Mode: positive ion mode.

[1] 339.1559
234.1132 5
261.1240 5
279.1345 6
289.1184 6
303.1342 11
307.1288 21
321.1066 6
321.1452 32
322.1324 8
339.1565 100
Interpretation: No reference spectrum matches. No formula scored well. Retention time: 181 s.

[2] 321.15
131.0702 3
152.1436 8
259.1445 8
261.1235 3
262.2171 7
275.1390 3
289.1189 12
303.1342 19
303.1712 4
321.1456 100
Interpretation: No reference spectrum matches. No formula scored well. Low-mass fragments fit 152.1436 C10H18N+. Retention time: 182 s.

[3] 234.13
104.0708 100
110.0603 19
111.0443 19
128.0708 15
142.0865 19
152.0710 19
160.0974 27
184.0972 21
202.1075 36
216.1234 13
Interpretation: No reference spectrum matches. No formula scored well. Retention time: 181 s.

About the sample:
Source given for the study: environmental samples
MS platform: Q Exactive
Extract: solid-phase extraction (PPL)
Setting: coral reef, Moorea
Material: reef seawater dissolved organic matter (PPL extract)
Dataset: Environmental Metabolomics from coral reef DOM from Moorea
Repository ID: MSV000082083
